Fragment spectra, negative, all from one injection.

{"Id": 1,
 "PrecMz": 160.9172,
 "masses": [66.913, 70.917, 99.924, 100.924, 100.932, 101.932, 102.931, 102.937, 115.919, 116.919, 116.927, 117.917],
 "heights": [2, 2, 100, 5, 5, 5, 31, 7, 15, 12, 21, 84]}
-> Likely inorganic or metal-containing ion. The spectrum may be mixed. Retention 22.6 min. Energy setting: 21.5.

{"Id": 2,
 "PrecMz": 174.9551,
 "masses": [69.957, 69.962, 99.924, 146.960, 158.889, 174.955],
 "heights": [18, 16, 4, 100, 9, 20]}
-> Likely inorganic or metal-containing ion. Retention 22.8 min. Energy setting: 21.5.

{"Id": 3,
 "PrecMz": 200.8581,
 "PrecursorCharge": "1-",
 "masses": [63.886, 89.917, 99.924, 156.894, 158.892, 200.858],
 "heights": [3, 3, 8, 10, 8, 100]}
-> Likely inorganic or metal-containing ion. Retention 22.7 min. Energy setting: 21.5.

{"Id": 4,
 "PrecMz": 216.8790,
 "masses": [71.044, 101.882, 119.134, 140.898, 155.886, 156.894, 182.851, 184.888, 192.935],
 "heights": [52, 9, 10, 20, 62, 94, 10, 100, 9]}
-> Likely inorganic or metal-containing ion. Retention 22.6 min. Energy setting: 21.5.

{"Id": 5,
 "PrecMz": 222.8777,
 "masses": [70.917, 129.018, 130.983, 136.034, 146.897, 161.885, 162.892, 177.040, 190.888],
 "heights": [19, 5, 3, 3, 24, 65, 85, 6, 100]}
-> Likely inorganic or metal-containing ion. Retention 22.8 min. Energy setting: 21.5.

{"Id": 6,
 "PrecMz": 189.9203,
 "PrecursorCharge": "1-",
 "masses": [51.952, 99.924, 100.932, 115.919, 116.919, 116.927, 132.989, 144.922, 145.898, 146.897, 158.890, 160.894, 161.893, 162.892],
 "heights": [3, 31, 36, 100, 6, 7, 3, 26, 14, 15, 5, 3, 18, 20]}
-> Likely inorganic or metal-containing ion. Retention 22.7 min. Energy setting: 21.5.

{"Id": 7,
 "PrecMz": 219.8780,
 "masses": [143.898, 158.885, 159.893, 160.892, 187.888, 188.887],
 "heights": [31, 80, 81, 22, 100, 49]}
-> Likely inorganic or metal-containing ion. Retention 22.6 min. Energy setting: 21.5.

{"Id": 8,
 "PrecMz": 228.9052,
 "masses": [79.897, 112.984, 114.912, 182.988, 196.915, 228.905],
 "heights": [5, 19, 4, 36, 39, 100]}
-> Likely inorganic or metal-containing ion. The spectrum may be mixed. Retention 22.9 min. Energy setting: 21.5.

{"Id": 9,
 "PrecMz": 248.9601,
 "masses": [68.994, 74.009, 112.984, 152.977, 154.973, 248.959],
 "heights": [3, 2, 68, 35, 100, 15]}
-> Likely inorganic or metal-containing ion. Retention 22.8 min. Energy setting: 21.5.

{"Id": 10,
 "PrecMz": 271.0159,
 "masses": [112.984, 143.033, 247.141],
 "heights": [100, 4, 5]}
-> Likely inorganic or metal-containing ion. A better scan would help confirm this. Retention 22.8 min. Energy setting: 21.5.

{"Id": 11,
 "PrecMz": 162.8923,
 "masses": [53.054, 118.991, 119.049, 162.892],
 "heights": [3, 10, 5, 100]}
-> Likely inorganic or metal-containing ion. A better scan would help confirm this. Retention 22.7 min. Energy setting: 21.5.

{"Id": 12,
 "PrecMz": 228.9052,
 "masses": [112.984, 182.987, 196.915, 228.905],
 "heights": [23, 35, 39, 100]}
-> Likely inorganic or metal-containing ion. Retention 22.7 min. Energy setting: 21.5.

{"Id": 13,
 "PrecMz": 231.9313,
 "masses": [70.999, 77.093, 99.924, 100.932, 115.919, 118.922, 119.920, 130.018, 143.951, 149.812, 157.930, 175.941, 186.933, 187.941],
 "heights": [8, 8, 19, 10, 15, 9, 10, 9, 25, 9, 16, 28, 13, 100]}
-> Likely inorganic or metal-containing ion. Retention 22.7 min. Energy setting: 21.5.

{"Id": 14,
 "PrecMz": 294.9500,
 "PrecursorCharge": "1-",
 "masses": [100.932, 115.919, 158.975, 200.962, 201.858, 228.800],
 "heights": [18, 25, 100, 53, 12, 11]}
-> Likely inorganic or metal-containing ion. Retention 22.6 min. Energy setting: 21.5.

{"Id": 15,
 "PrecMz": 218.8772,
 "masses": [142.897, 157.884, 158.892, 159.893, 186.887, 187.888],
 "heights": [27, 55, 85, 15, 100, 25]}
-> Likely inorganic or metal-containing ion. Retention 22.7 min. Energy setting: 21.5.

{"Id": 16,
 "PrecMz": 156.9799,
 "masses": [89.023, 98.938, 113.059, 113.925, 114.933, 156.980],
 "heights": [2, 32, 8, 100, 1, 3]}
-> Likely inorganic or metal-containing ion. Retention 22.7 min. Energy setting: 21.5.

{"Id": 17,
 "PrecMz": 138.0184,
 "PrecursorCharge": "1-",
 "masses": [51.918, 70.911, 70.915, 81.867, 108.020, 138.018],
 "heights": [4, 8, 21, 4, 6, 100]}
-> Likely inorganic or metal-containing ion. Retention 22.8 min. Energy setting: 21.5.

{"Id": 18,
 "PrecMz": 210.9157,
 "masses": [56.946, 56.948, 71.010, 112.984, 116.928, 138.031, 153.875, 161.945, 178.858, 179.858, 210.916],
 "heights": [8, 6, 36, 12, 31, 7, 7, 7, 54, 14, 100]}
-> Likely inorganic or metal-containing ion. Retention 22.7 min. Energy setting: 21.5.

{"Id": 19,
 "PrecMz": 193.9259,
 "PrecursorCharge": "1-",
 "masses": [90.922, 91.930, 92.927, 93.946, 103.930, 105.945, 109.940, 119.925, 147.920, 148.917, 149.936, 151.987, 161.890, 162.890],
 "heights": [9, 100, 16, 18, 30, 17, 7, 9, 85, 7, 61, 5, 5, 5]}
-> Likely inorganic or metal-containing ion. Retention 22.7 min. Energy setting: 21.5.

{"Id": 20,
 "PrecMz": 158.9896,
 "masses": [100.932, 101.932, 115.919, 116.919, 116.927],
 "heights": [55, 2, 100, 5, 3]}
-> Likely inorganic or metal-containing ion. The spectrum may be mixed. Retention 22.7 min. Energy setting: 21.5.

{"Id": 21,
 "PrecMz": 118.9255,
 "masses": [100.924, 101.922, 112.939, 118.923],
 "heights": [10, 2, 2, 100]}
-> Likely inorganic or metal-containing ion. A better scan would help confirm this. The spectrum may be mixed. Retention 22.7 min. Energy setting: 21.5.

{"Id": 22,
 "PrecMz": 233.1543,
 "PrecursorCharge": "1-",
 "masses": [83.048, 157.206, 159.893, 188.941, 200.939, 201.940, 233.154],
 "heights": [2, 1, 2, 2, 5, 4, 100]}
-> Likely inorganic or metal-containing ion. A better scan would help confirm this. Retention 22.7 min. Energy setting: 21.5.

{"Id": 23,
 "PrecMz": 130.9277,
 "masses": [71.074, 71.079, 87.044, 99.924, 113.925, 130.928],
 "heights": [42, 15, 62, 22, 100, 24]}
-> Likely inorganic or metal-containing ion. A better scan would help confirm this. The spectrum may be mixed. Retention 22.7 min. Energy setting: 21.5.

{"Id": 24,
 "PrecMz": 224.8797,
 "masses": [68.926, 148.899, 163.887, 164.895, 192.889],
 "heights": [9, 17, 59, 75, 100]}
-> Likely inorganic or metal-containing ion. Retention 22.7 min. Energy setting: 21.5.

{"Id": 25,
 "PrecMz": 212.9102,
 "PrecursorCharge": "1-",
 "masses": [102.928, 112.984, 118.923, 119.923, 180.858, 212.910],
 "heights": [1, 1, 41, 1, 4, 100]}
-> Likely inorganic or metal-containing ion. Retention 22.7 min. Energy setting: 21.5.

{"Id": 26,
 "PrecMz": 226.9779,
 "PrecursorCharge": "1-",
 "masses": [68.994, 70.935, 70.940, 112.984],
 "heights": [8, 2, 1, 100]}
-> Likely inorganic or metal-containing ion. A better scan would help confirm this. Retention 22.7 min. Energy setting: 21.5.

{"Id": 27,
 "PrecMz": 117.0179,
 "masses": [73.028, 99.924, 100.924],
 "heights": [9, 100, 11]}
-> Likely inorganic or metal-containing ion. The spectrum may be mixed. Retention 22.6 min. Energy setting: 21.5.

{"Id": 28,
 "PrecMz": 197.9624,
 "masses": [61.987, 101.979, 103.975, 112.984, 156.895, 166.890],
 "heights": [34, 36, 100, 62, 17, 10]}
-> Likely inorganic or metal-containing ion. Retention 22.6 min. Energy setting: 21.5.

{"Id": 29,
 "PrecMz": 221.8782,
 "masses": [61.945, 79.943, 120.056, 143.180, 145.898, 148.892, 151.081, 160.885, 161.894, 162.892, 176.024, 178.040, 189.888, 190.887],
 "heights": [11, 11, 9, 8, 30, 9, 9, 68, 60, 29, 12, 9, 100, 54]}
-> Likely inorganic or metal-containing ion. Retention 22.7 min. Energy setting: 21.5.

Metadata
Species: Solanum lycopersicum
Instrument: Thermo Q Exactive Plus Orbitrap
Preparation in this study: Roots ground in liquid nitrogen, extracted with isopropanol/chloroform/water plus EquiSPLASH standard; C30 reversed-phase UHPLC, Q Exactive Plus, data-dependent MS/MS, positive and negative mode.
This injection: treatment: control (no waterlogging); extract: isopropanol/chloroform/methanol lipid extraction; method: C30 reversed phase, negative mode; material: roots; strain: Moneymaker
Study: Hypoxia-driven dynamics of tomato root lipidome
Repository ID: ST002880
